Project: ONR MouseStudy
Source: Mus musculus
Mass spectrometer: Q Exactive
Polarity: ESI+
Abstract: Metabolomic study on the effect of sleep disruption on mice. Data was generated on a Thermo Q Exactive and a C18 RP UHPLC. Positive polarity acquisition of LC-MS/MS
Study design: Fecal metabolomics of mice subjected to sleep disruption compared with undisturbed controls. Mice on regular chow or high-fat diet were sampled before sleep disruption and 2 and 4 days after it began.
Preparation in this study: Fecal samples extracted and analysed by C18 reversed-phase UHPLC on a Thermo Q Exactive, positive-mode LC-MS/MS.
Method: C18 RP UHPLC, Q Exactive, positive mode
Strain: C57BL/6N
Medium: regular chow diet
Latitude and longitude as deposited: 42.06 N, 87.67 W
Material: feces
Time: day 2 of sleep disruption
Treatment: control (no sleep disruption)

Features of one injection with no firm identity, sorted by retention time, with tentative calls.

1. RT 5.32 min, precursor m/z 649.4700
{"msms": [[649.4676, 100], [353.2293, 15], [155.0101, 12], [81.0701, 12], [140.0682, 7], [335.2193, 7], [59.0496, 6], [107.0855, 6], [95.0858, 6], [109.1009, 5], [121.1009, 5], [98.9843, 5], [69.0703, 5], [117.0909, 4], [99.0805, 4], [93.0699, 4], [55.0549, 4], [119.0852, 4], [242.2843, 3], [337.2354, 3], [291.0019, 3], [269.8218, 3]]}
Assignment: Fragments with one fitting formula: 119.0852 C9H11+, 109.1009 C8H13+, 107.0855 C8H11+, 95.0858 C7H11+, 93.0699 C7H9+, 81.0701 C6H9+, 69.0703 C5H9+, 59.0496 C3H7O+, 55.0549 C4H7+. No confident formula. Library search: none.

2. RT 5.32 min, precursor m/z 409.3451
{"msms": [[95.0856, 100, "C7H11+"], [123.0441, 93], [391.3222, 73], [409.3461, 73, "C29H45O+ precursor"], [109.1012, 71, "C8H13+"], [81.0701, 57, "C6H9+"], [121.1013, 45], [107.0856, 43, "C8H11+"], [133.1013, 38, "C10H13+"], [69.0703, 37, "C5H9+"], [83.0858, 37, "C6H11+"], [159.1171, 35, "C12H15+"], [135.1167, 35, "C10H15+"], [147.1171, 35, "C11H15+"], [215.1798, 33, "C16H23+"], [177.1641, 33, "C13H21+"], [163.0756, 33], [161.1325, 32, "C12H17+"], [175.1484, 32, "C13H19+"], [119.0857, 31, "C9H11+"], [189.1640, 30, "C14H21+"], [97.1013, 29, "C7H13+"]]}
Assignment: Ion formula probably C29H45O+.

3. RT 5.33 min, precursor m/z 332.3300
{"msms": [[332.3310, 100, "C23H42N+ precursor"], [91.0543, 49, "C7H7+"], [240.2688, 25, "C16H34N+ loss of C7H8"], [58.0657, 19, "C3H8N+"], [241.2723, 5], [119.0857, 4, "C9H11+"], [92.0575, 3], [95.0857, 3, "C7H11+"], [69.0703, 3, "C5H9+"], [71.0858, 3, "C5H11+"], [81.0701, 2, "C6H9+"], [109.1015, 2, "C8H13+"], [93.0698, 2, "C7H9+"], [121.1011, 2], [315.2680, 2]]}
Assignment: [M]+ of C23H42N; probably Benzyl-dimethyl-tetradecylammonium, CCCCCCCCCCCCCC[N+](C)(C)Cc1ccccc1 or a near isomer.
Possible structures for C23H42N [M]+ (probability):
Benzyl-dimethyl-tetradecylammonium, CCCCCCCCCCCCCC[N+](C)(C)Cc1ccccc1 (79%)
none of these (21%)

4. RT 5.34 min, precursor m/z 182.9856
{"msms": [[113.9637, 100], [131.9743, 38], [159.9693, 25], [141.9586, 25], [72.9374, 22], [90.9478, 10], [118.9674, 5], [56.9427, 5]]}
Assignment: Reads as inorganic or metal-containing ion.

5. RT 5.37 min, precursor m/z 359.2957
{"msms": [[319.2242, 100], [359.2945, 89, "C24H39O2+ precursor"], [149.1326, 72, "C11H17+"], [135.1167, 70, "C10H15+"], [95.0856, 64, "C7H11+"], [81.0701, 62, "C6H9+"], [121.1013, 53], [109.1013, 49, "C8H13+"], [163.1484, 43, "C12H19+"], [107.0856, 30, "C8H11+"], [195.1384, 29, "C12H19O2+"], [177.1639, 24, "C13H21+"], [123.1166, 22, "C9H15+"], [83.0855, 21, "C6H11+"], [323.2757, 20, "C24H35+ loss of 2 H2O"], [249.1848, 19, "C16H25O2+"], [93.0700, 17, "C7H9+"], [341.2841, 17, "C24H37O+ loss of H2O"], [147.1171, 15, "C11H15+"], [97.1012, 15, "C7H13+"], [69.0702, 15, "C5H9+"], [235.1690, 15, "C15H23O2+"]]}
Assignment: Tentatively Lithocholic acid, CC(CCC(=O)O)C1CCC2C3CCC4CC(O)CCC4(C)C3CCC12C (C24H40O3, [M+H-H2O]+).
Possible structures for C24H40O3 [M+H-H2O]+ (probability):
Lithocholic acid, CC(CCC(=O)O)C1CCC2C3CCC4CC(O)CCC4(C)C3CCC12C (60%)
CC(CCC(=O)O)C1CCC2C3CCC4CCCC(O)C4(C)C3CCC12C (4%)
7alpha-Hydroxy-5beta-cholan-24-oic Acid, CC(CCC(=O)O)C1CCC2C3C(O)CC4CCCCC4(C)C3CCC12C (3%)
none of these (33%)

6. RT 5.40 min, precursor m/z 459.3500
{"msms": [[165.0911, 100, "C10H13O2+"], [89.0598, 30], [95.0855, 28, "C7H11+"], [109.1012, 27, "C8H13+"], [315.1794, 27], [151.0754, 26, "C9H11O2+"], [121.0648, 24, "C8H9O+"], [133.0860, 24], [81.0700, 22, "C6H9+"], [121.1011, 20], [191.1064, 18, "C12H15O2+"], [71.0859, 17, "C5H11+"], [107.0856, 16, "C8H11+"], [135.1168, 15, "C10H15+"], [205.1221, 15, "C13H17O2+"], [69.0702, 14, "C5H9+"], [149.1327, 14, "C11H17+"], [175.1482, 13, "C13H19+"], [119.0857, 13, "C9H11+"], [133.1009, 13, "C10H13+"], [93.0699, 12, "C7H9+"], [123.1169, 12, "C9H15+"]]}
Assignment: Likely formula C29H46O4 ([M+H]+, ion C29H47O4+). This scan alone may not settle the call.

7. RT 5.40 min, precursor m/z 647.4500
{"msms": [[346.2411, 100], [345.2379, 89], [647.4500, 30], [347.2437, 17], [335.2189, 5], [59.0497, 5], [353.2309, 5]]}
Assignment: Ion formula probably C36H64NaO8+. This scan alone may not settle the call.

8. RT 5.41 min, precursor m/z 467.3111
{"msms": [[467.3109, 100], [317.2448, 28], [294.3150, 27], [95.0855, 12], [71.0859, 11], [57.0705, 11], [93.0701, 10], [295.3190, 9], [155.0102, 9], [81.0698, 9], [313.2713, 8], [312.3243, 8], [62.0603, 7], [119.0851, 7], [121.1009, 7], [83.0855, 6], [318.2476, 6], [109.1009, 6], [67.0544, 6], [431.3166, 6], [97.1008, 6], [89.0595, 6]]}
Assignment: Fragments with one fitting formula: 119.0851 C9H11+, 109.1009 C8H13+, 97.1008 C7H13+, 95.0855 C7H11+, 93.0701 C7H9+, 89.0595 C4H9O2+, 83.0855 C6H11+, 81.0698 C6H9+, 71.0859 C5H11+, 67.0544 C5H7+, 62.0603 C2H8NO+, 57.0705 C4H9+. Often a marker: 89.0595 (polyethylene glycol unit); isomers are possible. No confident formula. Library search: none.

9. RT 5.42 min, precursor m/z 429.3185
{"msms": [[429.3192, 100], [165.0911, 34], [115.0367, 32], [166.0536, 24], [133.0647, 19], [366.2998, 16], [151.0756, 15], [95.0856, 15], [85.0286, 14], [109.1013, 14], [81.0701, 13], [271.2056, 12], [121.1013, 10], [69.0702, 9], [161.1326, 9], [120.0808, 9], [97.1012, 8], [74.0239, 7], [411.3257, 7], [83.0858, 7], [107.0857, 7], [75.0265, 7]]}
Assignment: Fragments with one fitting formula: 161.1326 C12H17+, 120.0808 C8H10N+, 109.1013 C8H13+, 107.0857 C8H11+, 97.1012 C7H13+, 95.0856 C7H11+, 85.0286 C4H5O2+, 83.0858 C6H11+, 81.0701 C6H9+, 74.0239 C2H4NO2+, 69.0702 C5H9+. Often a marker: 120.0808 (phenylalanine immonium); isomers are possible. No confident formula. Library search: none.

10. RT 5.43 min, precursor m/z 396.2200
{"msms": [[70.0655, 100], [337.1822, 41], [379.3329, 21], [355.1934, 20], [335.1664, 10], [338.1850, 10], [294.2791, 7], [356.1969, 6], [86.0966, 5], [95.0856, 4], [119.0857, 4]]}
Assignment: Fragments with one fitting formula: 70.0655 C4H8N+. Often a marker: 70.0655 (proline immonium); isomers are possible. Tentative formulas, best first: C21H34NO4S+ 0.38. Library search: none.

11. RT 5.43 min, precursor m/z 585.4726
{"msms": [[279.2315, 100, "C18H31O2+"], [95.0856, 50, "C7H11+"], [81.0701, 50, "C6H9+"], [297.2421, 44, "C18H33O3+"], [109.1013, 33, "C8H13+"], [261.2212, 27, "C18H29O+"], [123.1169, 22, "C9H15+"], [67.0546, 22, "C5H7+"], [121.1013, 21], [135.1169, 19, "C10H15+"], [280.2350, 15], [69.0702, 15, "C5H9+"], [59.0497, 14, "C3H7O+"], [83.0858, 14, "C6H11+"], [147.1168, 14, "C11H15+"], [161.1326, 14, "C12H17+"], [97.1014, 13, "C7H13+"], [137.1326, 12, "C10H17+"], [243.2109, 12, "C18H27+"], [107.0855, 12, "C8H11+"], [235.2059, 11, "C16H27O+"], [133.1012, 11, "C10H13+"]]}
Assignment: Ion formula probably C34H65O7+.

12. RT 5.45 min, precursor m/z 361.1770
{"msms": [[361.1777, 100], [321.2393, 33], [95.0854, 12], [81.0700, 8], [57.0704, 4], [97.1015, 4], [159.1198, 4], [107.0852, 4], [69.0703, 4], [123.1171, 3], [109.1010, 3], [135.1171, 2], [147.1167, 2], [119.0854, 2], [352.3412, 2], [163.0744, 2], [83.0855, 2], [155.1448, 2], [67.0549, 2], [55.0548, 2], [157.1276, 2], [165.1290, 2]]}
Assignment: Ion formula probably C19H30KO4+. Another ion of the same compound would help confirm this.

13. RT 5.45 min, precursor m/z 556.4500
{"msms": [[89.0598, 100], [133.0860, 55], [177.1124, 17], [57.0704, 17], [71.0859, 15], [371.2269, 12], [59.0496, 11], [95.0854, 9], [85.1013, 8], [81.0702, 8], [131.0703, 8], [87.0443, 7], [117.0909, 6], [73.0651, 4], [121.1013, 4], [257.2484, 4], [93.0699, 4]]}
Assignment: Fragments with one fitting formula: 95.0854 C7H11+, 89.0598 C4H9O2+, 87.0443 C4H7O2+, 85.1013 C6H13+, 81.0702 C6H9+, 71.0859 C5H11+, 59.0496 C3H7O+, 57.0704 C4H9+. Often a marker: 89.0598 (polyethylene glycol unit); isomers are possible. No confident formula. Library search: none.

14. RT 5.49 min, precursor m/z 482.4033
{"msms": [[95.0856, 100, "C7H11+"], [109.1012, 75, "C8H13+"], [423.3624, 74], [163.1482, 68, "C12H19+"], [203.1795, 59, "C15H23+"], [441.3727, 50], [135.1168, 49, "C10H15+"], [121.1012, 46], [149.1327, 46, "C11H17+"], [107.0856, 41, "C8H11+"], [215.1797, 39, "C16H23+"], [111.0805, 38, "C7H11O+"], [161.1326, 38, "C12H17+"], [81.0701, 37, "C6H9+"], [175.1481, 35, "C13H19+"], [177.1638, 34, "C13H21+"], [189.1638, 34, "C14H21+"], [123.1168, 33, "C9H15+"], [133.1012, 33, "C10H13+"], [229.1950, 32, "C17H25+"], [201.1637, 32, "C15H21+"], [221.1903, 31, "C15H25O+"]]}
Assignment: Likely formula C25H52O7 ([M+NH4]+, ion C25H56NO7+). This scan alone may not settle the call.
Possible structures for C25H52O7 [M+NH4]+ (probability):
CCCCCCCCCCCCCOCCOCCOCCOCCOCCOCCO (30%)
CC(C)CCCCCCCCCCOCCOCCOCCOCCOCCOCCO (11%)
none of these (59%)

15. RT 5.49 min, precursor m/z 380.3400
{"msms": [[89.0599, 100], [195.1228, 52, "C8H19O5+"], [133.0860, 40], [57.0704, 24, "C4H9+"], [71.0859, 23, "C5H11+"], [363.3121, 22, "C20H43O5+ loss of NH3"], [85.1014, 15, "C6H13+"], [177.1125, 10], [107.0703, 7, "C4H11O3+"], [129.0480, 6], [169.0260, 6], [145.0427, 5], [151.0967, 5, "C6H15O4+"], [364.3153, 5], [196.1265, 4], [90.0632, 4], [70.0655, 4]]}
Assignment: [M+NH4]+ of C20H42O5; probably 3,6,9,12-Tetraoxatetracosan-1-ol, CCCCCCCCCCCCOCCOCCOCCOCCO or a near isomer.
Possible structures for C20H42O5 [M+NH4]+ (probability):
3,6,9,12-Tetraoxatetracosan-1-ol, CCCCCCCCCCCCOCCOCCOCCOCCO (78%)
2-[2-[2-[2-(5-methylundecoxy)ethoxy]ethoxy]ethoxy]ethanol, CCCCCCC(C)CCCCOCCOCCOCCOCCO (5%)
none of these (17%)

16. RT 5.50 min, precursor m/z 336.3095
{"msms": [[89.0598, 100], [151.0966, 78, "C6H15O4+"], [57.0704, 29, "C4H9+"], [71.0859, 25, "C5H11+"], [133.0859, 22], [85.1013, 17, "C6H13+"], [319.2845, 12, "C18H39O4+ loss of NH3"], [107.0702, 5, "C4H11O3+"], [152.0998, 5], [90.0631, 4]]}
Assignment: [M+NH4]+ of C18H38O4; probably Triethylene Glycol Monododecyl Ether, CCCCCCCCCCCCOCCOCCOCCO or a near isomer.
Possible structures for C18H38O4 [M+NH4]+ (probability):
Triethylene Glycol Monododecyl Ether, CCCCCCCCCCCCOCCOCCOCCO (79%)
2-[2-[2-(10-methylundecoxy)ethoxy]ethoxy]ethanol, CC(C)CCCCCCCCCOCCOCCOCCO (3%)
none of these (18%)

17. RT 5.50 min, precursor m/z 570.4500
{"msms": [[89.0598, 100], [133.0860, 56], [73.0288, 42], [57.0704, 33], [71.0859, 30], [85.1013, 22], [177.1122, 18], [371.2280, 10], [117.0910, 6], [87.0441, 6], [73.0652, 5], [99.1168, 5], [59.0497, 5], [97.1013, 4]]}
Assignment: Fragments with one fitting formula: 89.0598 C4H9O2+, 87.0441 C4H7O2+, 85.1013 C6H13+, 73.0288 C3H5O2+, 71.0859 C5H11+, 57.0704 C4H9+. Often a marker: 89.0598 (polyethylene glycol unit); isomers are possible. No confident formula. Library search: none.

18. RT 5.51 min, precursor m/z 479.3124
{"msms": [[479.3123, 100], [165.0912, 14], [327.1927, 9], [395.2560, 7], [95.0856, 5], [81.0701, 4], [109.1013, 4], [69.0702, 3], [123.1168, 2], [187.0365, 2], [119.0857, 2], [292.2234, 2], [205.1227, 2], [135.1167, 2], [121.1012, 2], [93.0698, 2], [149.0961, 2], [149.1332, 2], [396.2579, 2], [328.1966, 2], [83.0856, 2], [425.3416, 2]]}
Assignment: Reads as siloxane background ion. This scan alone may not settle the call.

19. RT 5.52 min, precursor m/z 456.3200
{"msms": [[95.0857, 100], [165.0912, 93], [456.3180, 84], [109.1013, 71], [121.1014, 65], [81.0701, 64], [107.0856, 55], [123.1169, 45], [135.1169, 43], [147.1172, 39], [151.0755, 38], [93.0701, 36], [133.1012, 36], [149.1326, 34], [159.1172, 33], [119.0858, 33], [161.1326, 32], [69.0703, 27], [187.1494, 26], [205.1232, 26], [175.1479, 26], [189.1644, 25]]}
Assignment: Fragments with one fitting formula: 161.1326 C12H17+, 159.1172 C12H15+, 149.1326 C11H17+, 147.1172 C11H15+, 135.1169 C10H15+, 133.1012 C10H13+, 123.1169 C9H15+, 119.0858 C9H11+, 109.1013 C8H13+, 107.0856 C8H11+, 95.0857 C7H11+, 93.0701 C7H9+, 81.0701 C6H9+, 69.0703 C5H9+. Tentative formulas, best first: C27H42N3O3+ 0.09. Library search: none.

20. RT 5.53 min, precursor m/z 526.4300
{"msms": [[89.0598, 100], [133.0860, 60], [57.0704, 27, "C4H9+"], [71.0859, 25, "C5H11+"], [327.2011, 19, "C14H31O8+"], [85.1013, 18, "C6H13+"], [177.1122, 17], [73.0287, 15, "C3H5O2+"], [341.3050, 13], [88.0395, 9], [155.0103, 5], [117.0910, 5, "C6H13O2+"], [59.0497, 5, "C3H7O+"], [509.4070, 4, "C27H57O8+ loss of NH3"], [87.0442, 4, "C4H7O2+"], [134.0894, 4], [106.0502, 4]]}
Assignment: Tentatively CCCCCCCCCCCCCOCCOCCOCCOCCOCCOCCOCCO or a related isomer (C27H56O8, [M+NH4]+).
Possible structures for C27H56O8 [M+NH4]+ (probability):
CCCCCCCCCCCCCOCCOCCOCCOCCOCCOCCOCCO (68%)
CC(C)CCCCCCCCCCOCCOCCOCCOCCOCCOCCOCCO (4%)
none of these (28%)

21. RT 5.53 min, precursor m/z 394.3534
{"msms": [[89.0598, 100], [195.1227, 90, "C8H19O5+"], [133.0859, 48], [71.0859, 40, "C5H11+"], [57.0704, 38, "C4H9+"], [85.1013, 24, "C6H13+"], [73.0287, 18, "C3H5O2+"], [377.3271, 14, "C21H45O5+ loss of NH3"], [70.0655, 10], [151.0966, 9, "C6H15O4+"], [177.1122, 9], [107.0703, 9, "C4H11O3+"], [196.1264, 8], [378.3307, 4]]}
Assignment: Likely formula C21H44O5 ([M+NH4]+, ion C21H48NO5+). Likely class: Organooxygen compounds.
Possible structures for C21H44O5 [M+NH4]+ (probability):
2-[2-[2-(2-tridecoxyethoxy)ethoxy]ethoxy]ethanol, CCCCCCCCCCCCCOCCOCCOCCOCCO (30%)
none of these (70%)

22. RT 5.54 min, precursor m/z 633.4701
{"msms": [[337.2346, 100, "C18H34NaO4+"], [633.4703, 19, "C36H66NaO7+ precursor"], [338.2381, 18], [319.2243, 11, "C18H32NaO3+"]]}
Assignment: Likely formula C36H66O7 ([M+Na]+, ion C36H66NaO7+).
Possible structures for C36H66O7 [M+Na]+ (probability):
CCCCCC=CCC(O)C(O)CCCCCCCC(=O)OC(CCCCCCCC(=O)O)C(O)CC=CCCCCC (in silico) (6%)
CCCCCC=CCC(O)C(O)CCCCCCCC(=O)OC(CC=CCCCCC)C(O)CCCCCCCC(=O)O (in silico) (3%)
CCCCCCC(O)CC=CCCCCCCC(O)C(=O)OC(CCCCCCC=CCC(O)CCCCCC)C(=O)O (in silico) (3%)
none of these (88%)
